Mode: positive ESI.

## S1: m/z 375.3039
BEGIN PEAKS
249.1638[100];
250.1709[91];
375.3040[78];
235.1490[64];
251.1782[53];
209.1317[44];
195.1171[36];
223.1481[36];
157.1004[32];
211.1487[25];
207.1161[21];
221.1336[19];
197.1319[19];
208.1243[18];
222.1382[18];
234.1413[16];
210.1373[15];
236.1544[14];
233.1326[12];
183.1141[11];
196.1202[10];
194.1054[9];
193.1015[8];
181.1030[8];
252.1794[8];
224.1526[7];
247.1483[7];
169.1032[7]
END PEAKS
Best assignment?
Tentative composition C28H39+. A better scan would help confirm this. (p = 0.76). tR 7.9 min.
Peaks:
  375.3040: C28H39+ (precursor)
  251.1782: C19H23+
  250.1709: C19H22+•
  249.1638: C19H21+
  247.1483: C19H19+
  235.1490: C18H19+
  234.1413: C18H18+•
  233.1326: C18H17+
  223.1481: C17H19+
  211.1487: C16H19+
  209.1317: C16H17+
  208.1243: C16H16+•
  207.1161: C16H15+
  197.1319: C15H17+
  195.1171: C15H15+
  193.1015: C15H13+
  157.1004: C12H13+

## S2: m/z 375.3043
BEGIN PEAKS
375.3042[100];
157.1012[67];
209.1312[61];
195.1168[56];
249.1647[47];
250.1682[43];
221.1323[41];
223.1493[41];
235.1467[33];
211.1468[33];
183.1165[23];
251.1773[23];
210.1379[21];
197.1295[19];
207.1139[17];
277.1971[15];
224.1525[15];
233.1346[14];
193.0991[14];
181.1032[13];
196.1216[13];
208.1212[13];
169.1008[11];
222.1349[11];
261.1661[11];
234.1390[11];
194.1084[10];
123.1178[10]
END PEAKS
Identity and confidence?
Tentative composition C28H39+. Another ion of the same compound would help confirm this. tR 7.7 min.

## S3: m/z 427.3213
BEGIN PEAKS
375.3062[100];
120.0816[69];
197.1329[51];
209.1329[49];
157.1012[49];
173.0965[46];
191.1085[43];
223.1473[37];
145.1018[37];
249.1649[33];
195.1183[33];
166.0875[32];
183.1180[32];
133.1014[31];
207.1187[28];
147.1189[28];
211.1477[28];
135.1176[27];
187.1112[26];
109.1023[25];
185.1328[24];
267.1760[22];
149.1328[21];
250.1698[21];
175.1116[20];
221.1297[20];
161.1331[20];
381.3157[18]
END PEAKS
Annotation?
Precursor loses CH2O2 to 381.3157. By mass alone: 161.1331 C12H17+, 157.1012 C12H13+, 149.1328 C11H17+, 145.1018 C11H13+, 133.1014 C10H13+. tR 7.7 min.

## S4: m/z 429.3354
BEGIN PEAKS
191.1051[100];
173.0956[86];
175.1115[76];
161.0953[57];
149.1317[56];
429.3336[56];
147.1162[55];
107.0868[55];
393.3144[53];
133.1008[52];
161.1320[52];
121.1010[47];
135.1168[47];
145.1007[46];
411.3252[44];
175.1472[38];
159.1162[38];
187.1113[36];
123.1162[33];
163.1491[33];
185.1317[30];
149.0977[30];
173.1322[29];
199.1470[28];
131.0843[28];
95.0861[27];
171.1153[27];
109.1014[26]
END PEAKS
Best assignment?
Likely formula C28H44O3 ([M+H]+, ion C28H45O3+). (p = 0.77). tR 7.9 min.
Peaks:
  429.3336: C28H45O3+ (precursor)
  411.3252: C28H43O2+
  393.3144: C28H41O+
  199.1470: C15H19+
  187.1113: C13H15O+
  185.1317: C14H17+
  175.1472: C13H19+
  175.1115: C12H15O+
  173.1322: C13H17+
  173.0956: C12H13O+
  161.1320: C12H17+
  161.0953: C11H13O+
  159.1162: C12H15+
  149.1317: C11H17+
  147.1162: C11H15+
  145.1007: C11H13+
  135.1168: C10H15+
  133.1008: C10H13+
  123.1162: C9H15+
  121.1010: C9H13+
  109.1014: C8H13+
  95.0861: C7H11+
Candidates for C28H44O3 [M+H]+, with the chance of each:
  Ergosterol peroxide, CC(C)C(C)C=CC(C)C1CCC2C1(C)CCC1C23C=CC2(CC(O)CCC12C)OO3, p=0.30
  CC(C)CC=CC(C)C1CCC2C1(C)CCC1C23C=CC2(CC(C)(O)CCC12C)OO3, p=0.09
  CC(C)C(C)C=CC(C)C1CCC2(C)C1CCC1C3(C)CCC(O)CC34C=CC12OO4, p=0.04
  other, p=0.57

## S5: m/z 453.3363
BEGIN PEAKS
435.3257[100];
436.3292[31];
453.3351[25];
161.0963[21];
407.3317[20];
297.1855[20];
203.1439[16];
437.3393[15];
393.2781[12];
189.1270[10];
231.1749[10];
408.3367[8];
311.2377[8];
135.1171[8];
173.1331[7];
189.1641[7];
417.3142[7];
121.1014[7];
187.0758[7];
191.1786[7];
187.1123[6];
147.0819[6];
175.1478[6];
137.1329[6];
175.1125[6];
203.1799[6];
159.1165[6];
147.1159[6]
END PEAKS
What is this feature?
Likely formula C30H44O3 ([M+H]+, ion C30H45O3+). (p = 0.87). tR 7.7 min.
Peaks:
  453.3351: C30H45O3+ (precursor)
  435.3257: C30H43O2+
  417.3142: C30H41O+
  407.3317: C29H43O+
  393.2781: C27H37O2+
  311.2377: C22H31O+
  297.1855: C20H25O2+
  231.1749: C16H23O+
  203.1799: C15H23+
  203.1439: C14H19O+
  191.1786: C14H23+
  189.1641: C14H21+
  189.1270: C13H17O+
  187.1123: C13H15O+
  187.0758: C12H11O2+
  175.1478: C13H19+
  175.1125: C12H15O+
  173.1331: C13H17+
  161.0963: C11H13O+
  159.1165: C12H15+
  147.1159: C11H15+
  137.1329: C10H17+
  135.1171: C10H15+
  121.1014: C9H13+

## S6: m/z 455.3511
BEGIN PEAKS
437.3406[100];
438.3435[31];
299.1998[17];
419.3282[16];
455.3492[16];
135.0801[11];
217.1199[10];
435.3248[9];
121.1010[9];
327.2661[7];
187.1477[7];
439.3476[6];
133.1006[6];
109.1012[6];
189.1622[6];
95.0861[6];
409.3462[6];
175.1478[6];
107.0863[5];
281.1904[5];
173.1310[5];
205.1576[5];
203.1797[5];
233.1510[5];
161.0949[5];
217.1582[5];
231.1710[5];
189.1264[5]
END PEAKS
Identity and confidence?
Likely formula C30H46O3 ([M+H]+, ion C30H47O3+). (p = 0.77). tR 7.7 min.
Peaks:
  455.3492: C30H47O3+ (precursor)
  437.3406: C30H45O2+
  419.3282: C30H43O+
  409.3462: C29H45O+
  299.1998: C20H27O2+
  281.1904: C20H25O+
  217.1582: C15H21O+
  205.1576: C14H21O+
  203.1797: C15H23+
  189.1264: C13H17O+
  187.1477: C14H19+
  175.1478: C13H19+
  135.0801: C9H11O+
  133.1006: C10H13+
  121.1010: C9H13+
  109.1012: C8H13+
  107.0863: C8H11+
  95.0861: C7H11+

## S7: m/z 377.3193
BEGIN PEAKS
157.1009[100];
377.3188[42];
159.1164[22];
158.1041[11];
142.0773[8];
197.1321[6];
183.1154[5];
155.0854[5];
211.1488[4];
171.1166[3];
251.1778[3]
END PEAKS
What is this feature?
Tentative composition C28H41+. (p = 0.75). tR 7.9 min.
Peaks:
  377.3188: C28H41+ (precursor)
  197.1321: C15H17+
  159.1164: C12H15+
  157.1009: C12H13+
  155.0854: C12H11+

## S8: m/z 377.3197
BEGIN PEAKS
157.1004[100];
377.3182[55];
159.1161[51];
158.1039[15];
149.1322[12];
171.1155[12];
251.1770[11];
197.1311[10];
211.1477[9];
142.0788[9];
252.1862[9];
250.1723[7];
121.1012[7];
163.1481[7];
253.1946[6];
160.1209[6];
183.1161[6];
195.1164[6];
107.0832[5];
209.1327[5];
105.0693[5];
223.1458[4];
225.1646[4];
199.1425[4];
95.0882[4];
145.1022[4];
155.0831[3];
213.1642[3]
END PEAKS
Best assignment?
Tentative composition C28H41+. (p = 0.75). tR 8.1 min.
Peaks:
  377.3182: C28H41+ (precursor)
  253.1946: C19H25+
  211.1477: C16H19+
  209.1327: C16H17+
  195.1164: C15H15+
  183.1161: C14H15+
  163.1481: C12H19+
  159.1161: C12H15+
  157.1004: C12H13+
  149.1322: C11H17+
  121.1012: C9H13+
  105.0693: C8H9+

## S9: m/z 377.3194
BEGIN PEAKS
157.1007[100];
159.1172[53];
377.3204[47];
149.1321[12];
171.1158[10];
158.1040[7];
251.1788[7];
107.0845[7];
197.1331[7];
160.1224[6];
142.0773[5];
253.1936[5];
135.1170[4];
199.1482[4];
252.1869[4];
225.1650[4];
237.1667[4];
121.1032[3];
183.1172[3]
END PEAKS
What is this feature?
Tentative composition C28H41+. (p = 0.75). tR 8.0 min.
Peaks:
  377.3204: C28H41+ (precursor)
  253.1936: C19H25+
  251.1788: C19H23+
  199.1482: C15H19+
  197.1331: C15H17+
  171.1158: C13H15+
  159.1172: C12H15+
  157.1007: C12H13+
  149.1321: C11H17+
  135.1170: C10H15+
  107.0845: C8H11+

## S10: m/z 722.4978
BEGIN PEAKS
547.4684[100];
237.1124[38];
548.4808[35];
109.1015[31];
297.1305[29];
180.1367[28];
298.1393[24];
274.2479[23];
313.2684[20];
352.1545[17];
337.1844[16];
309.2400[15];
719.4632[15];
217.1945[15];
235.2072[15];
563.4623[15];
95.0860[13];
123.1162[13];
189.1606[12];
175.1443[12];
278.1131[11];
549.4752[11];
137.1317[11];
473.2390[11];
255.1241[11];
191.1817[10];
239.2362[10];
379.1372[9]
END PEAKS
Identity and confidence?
Tentative composition C37H73NO10P+. A better scan would help confirm this. tR 8.0 min.

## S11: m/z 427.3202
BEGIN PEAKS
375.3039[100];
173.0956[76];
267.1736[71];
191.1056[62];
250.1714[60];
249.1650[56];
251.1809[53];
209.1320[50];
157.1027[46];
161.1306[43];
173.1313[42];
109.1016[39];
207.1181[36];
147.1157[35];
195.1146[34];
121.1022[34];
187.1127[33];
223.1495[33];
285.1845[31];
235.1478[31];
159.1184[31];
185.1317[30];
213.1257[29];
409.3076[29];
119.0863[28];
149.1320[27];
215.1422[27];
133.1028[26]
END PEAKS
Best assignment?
Tentative composition C28H43O3+. A better scan would help confirm this. tR 7.9 min.

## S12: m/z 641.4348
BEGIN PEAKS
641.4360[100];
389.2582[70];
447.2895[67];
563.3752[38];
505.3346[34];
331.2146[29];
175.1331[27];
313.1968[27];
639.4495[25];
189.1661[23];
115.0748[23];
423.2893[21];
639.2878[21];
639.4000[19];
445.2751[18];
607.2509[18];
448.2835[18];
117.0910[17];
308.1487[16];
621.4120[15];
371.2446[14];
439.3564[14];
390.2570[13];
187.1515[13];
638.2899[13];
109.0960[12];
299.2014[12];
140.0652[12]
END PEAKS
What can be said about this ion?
By mass alone: 117.0910 C6H13O2+. tR 7.8 min.

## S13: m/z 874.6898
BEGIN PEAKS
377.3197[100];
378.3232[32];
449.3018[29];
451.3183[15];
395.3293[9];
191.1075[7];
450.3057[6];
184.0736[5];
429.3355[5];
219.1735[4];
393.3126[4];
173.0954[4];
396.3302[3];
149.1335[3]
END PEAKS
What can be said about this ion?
Tentative composition C56H92NO6+. (p = 0.53). tR 7.9 min.
Peaks:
  451.3183: C30H43O3+
  429.3355: C28H45O3+
  395.3293: C28H43O+
  377.3197: C28H41+
  219.1735: C15H23O+

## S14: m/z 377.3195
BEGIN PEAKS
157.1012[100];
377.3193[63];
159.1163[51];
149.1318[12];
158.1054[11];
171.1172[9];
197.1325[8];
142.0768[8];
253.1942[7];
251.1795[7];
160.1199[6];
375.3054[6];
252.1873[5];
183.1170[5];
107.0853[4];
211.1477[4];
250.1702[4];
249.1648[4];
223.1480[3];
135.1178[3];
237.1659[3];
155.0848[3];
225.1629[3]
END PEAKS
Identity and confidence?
Tentative composition C28H41+. (p = 0.75). tR 8.1 min.
Peaks:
  377.3193: C28H41+ (precursor)
  253.1942: C19H25+
  251.1795: C19H23+
  211.1477: C16H19+
  197.1325: C15H17+
  183.1170: C14H15+
  171.1172: C13H15+
  159.1163: C12H15+
  157.1012: C12H13+
  149.1318: C11H17+
  107.0853: C8H11+

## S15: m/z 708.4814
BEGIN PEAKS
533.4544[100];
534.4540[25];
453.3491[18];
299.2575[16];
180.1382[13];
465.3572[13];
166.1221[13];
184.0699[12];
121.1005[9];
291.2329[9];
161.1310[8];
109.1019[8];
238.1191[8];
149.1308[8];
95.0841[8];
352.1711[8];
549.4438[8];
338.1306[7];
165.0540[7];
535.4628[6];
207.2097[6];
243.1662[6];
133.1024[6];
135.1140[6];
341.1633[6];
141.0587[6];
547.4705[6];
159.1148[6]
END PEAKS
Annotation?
Ranked ion formulas (unconfirmed): C36H71NO10P+ 0.58. Assuming C36H71NO10P+: assigned ions: 549.4438 C34H62O3P+, 547.4705 C35H63O4+, 534.4540 C33H60NO4+, 533.4544 C34H61O4+, 465.3572 C28H49O5+, 453.3491 C27H50O3P+, 299.2575 C18H35O3+, 291.2329 C19H31O2+, 238.1191 C9H21NO4P+, 207.2097 C15H27+, 180.1382 C11H18NO+, 166.1221 C10H16NO+, 165.0540 C9H9O3+, 121.1005 C9H13+, 109.1019 C8H13+. tR 7.8 min.

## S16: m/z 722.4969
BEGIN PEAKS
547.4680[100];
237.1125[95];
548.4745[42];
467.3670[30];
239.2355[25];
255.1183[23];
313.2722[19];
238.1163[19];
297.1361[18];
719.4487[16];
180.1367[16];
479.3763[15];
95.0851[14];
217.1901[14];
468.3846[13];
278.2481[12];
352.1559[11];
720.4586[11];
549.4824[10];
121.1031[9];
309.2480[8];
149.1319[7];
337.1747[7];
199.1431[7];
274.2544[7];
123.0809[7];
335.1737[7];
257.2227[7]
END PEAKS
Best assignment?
Tentative composition C37H73NO10P+. A better scan would help confirm this. tR 8.1 min.

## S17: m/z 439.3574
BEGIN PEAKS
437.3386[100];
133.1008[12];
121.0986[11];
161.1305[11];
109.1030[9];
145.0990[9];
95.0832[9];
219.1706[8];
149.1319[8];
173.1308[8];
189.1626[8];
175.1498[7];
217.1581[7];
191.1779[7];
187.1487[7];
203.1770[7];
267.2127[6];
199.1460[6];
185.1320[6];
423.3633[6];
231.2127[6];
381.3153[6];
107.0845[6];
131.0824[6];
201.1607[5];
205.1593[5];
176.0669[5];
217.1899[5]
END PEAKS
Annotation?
Composition C30H47O2+; not identified further. tR 8.1 min.

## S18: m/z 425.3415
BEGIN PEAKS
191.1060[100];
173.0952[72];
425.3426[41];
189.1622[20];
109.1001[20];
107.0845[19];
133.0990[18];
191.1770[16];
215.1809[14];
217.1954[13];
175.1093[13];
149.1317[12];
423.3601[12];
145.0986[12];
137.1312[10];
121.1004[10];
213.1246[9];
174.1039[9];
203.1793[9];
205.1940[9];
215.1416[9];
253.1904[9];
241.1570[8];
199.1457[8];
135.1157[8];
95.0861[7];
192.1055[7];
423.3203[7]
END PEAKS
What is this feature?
Composition C29H45O2+; not identified further. A better scan would help confirm this. (p = 0.97). tR 8.1 min.
Peaks:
  425.3426: C29H45O2+ (precursor)
  217.1954: C16H25+
  205.1940: C15H25+
  203.1793: C15H23+
  191.1060: C12H15O2+
  173.0952: C12H13O+
  149.1317: C11H17+
  121.1004: C9H13+
  107.0845: C8H11+
  95.0861: C7H11+

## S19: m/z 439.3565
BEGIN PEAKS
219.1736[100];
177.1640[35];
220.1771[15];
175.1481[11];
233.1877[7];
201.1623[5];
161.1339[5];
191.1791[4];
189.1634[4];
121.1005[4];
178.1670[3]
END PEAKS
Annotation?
Likely formula C30H46O2 ([M+H]+, ion C30H47O2+). (p = 0.75). tR 7.9 min.
Peaks:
  219.1736: C15H23O+
  191.1791: C14H23+
  177.1640: C13H21+
  175.1481: C13H19+

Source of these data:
Sample origin: Atta texana
Instrument: maXis
Method: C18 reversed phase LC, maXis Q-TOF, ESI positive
Setting: trash location TT
Extract: dichloromethane-methanol (2:1)
Material: ant trash material
Dataset: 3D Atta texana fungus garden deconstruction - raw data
